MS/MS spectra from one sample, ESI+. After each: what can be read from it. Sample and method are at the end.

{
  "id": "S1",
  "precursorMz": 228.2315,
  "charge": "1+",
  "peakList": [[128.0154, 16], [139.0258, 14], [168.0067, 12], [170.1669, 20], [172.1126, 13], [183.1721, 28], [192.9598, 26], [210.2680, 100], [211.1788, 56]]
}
Tentative composition C14H30NO+. Some main peaks are unassigned, so the spectrum may be mixed. It comes off at 20.0 min.

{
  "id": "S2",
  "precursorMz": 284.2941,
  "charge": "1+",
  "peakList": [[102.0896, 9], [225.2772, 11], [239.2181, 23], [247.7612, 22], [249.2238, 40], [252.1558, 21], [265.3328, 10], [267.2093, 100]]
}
Tentative composition C18H38NO+. It comes off at 19.4 min.

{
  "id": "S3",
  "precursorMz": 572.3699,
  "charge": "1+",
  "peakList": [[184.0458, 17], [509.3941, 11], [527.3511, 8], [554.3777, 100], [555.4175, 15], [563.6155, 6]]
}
Composition C30H55NO7P+; not identified further. This scan alone may not settle the call. Some main peaks are unassigned, so the spectrum may be mixed. It comes off at 19.5 min.

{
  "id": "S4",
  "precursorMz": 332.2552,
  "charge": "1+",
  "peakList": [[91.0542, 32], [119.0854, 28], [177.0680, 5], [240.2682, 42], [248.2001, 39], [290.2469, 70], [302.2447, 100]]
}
Mass differences fit CH2O to 302.2447. Low-mass fragments fit 119.0854 C9H11+, 91.0542 C7H7+. Possible markers: 91.0542 (benzyl or tropylium). It comes off at 20.6 min.

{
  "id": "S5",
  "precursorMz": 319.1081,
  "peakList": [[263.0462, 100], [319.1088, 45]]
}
Mass differences fit C4H8 to 263.0462. Formula candidates: C17H20O4P+ 0.63. The first would be C17H19O4P as [M+H]+. It comes off at 16.0 min.

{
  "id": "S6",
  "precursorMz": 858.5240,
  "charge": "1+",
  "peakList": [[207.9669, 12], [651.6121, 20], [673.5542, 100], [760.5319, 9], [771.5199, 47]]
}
Likely formula C46H78NO10P ([M+Na]+, ion C46H78NNaO10P+). This scan alone may not settle the call. Confidence 0.77. It comes off at 11.3 min.

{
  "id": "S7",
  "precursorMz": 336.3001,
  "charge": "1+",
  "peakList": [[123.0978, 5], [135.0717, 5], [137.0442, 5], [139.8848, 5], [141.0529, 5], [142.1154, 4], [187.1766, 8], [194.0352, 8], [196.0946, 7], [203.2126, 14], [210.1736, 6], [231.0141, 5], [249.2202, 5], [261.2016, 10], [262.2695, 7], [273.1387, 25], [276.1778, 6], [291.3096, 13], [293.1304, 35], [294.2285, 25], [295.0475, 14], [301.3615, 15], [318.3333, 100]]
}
Tentative composition C20H38N3O+. This scan alone may not settle the call. Some main peaks are unassigned, so the spectrum may be mixed. It comes off at 20.6 min.

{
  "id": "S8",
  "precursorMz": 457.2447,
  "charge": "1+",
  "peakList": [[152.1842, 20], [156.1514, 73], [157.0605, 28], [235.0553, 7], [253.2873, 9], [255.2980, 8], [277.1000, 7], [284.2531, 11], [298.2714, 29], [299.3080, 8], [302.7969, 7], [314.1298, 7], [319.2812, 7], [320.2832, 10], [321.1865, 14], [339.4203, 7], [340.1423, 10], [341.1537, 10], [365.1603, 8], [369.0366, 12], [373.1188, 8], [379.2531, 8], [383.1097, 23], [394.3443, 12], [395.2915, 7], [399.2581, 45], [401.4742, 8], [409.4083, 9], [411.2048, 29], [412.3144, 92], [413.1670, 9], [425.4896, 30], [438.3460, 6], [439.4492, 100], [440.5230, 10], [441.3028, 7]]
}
Mass differences fit C2H6O to 411.2048. Low-mass fragments fit 157.0605 C6H9N2O3+. It comes off at 11.8 min.

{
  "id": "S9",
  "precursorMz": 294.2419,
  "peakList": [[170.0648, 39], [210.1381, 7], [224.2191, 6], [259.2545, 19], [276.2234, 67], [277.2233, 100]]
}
Composition C18H32NO2+; not identified further. This scan alone may not settle the call. Some main peaks are unassigned, so the spectrum may be mixed. It comes off at 12.9 min.

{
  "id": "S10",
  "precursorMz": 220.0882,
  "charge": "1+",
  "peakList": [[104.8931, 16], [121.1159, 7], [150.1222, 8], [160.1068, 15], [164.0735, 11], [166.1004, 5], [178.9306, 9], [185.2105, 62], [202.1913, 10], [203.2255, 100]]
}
Tentative composition C13H15ClN+. Another ion of the same compound would help confirm this. Some main peaks are unassigned, so the spectrum may be mixed. It comes off at 8.5 min.

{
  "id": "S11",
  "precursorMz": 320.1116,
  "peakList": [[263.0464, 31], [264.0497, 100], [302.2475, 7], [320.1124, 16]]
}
Mass differences fit C4H8 to 264.0497. Tentative composition C16H16FN2O4+. What was isolated is the M+1 isotope of that ion. It comes off at 13.5 min.

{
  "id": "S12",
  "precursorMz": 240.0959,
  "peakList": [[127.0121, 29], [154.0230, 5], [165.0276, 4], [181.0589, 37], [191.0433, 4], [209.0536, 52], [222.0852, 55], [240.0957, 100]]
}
Mass differences fit H2O to 222.0852, CH5N to 209.0536. It comes off at 12.3 min.

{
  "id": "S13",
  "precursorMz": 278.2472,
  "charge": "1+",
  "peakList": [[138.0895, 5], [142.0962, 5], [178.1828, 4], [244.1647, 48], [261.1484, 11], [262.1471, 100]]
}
Composition C18H32NO+; not identified further. This scan alone may not settle the call. Some main peaks are unassigned, so the spectrum may be mixed. It comes off at 11.4 min.

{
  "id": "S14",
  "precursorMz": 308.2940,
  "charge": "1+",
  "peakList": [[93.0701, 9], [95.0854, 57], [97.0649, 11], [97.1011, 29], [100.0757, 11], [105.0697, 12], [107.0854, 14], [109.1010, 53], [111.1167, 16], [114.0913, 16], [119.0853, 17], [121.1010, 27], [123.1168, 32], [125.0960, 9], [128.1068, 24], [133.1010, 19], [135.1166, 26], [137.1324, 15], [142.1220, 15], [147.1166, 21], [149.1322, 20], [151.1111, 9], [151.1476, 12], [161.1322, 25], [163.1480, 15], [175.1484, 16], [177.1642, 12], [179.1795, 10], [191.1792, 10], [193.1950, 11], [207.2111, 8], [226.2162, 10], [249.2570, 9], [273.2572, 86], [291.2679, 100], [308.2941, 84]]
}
Mass differences fit NH3 to 291.2679, H2O + NH3 to 273.2572. Probably FA 20:2 amide, C20H37NO, as [M+H]+. Confidence 0.87. It comes off at 16.7 min.

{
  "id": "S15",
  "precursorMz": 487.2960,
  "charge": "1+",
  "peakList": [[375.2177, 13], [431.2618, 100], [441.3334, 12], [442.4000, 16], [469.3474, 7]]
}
Composition C29H44O4P+; not identified further. This scan alone may not settle the call. Some main peaks are unassigned, so the spectrum may be mixed. It comes off at 17.7 min.

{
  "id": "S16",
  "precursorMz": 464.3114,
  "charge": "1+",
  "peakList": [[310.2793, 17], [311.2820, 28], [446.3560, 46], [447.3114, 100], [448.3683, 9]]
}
Probably LPE O-18:2, C23H46NO6P, as [M+H]+. This scan alone may not settle the call. Confidence 0.75. It comes off at 21.8 min.

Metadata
Source: Mus musculus
Instrument: LTQ Orbitrap Velos
Preparation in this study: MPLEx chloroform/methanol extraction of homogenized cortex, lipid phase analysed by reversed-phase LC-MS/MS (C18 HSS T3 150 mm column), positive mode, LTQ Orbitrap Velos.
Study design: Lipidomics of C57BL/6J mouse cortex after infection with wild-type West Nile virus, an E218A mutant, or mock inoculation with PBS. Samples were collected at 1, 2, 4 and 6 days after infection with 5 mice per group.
Sample: method: LC-MS/MS lipidomics, positive mode, C18 150 mm; treatment: mock (PBS); extract: MPLEx chloroform/methanol, lipid phase; strain: C57BL/6J; material: brain cortex; time: 1 days
Title: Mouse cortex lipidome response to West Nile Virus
Tags: omics, lipidomics, WNV
Repository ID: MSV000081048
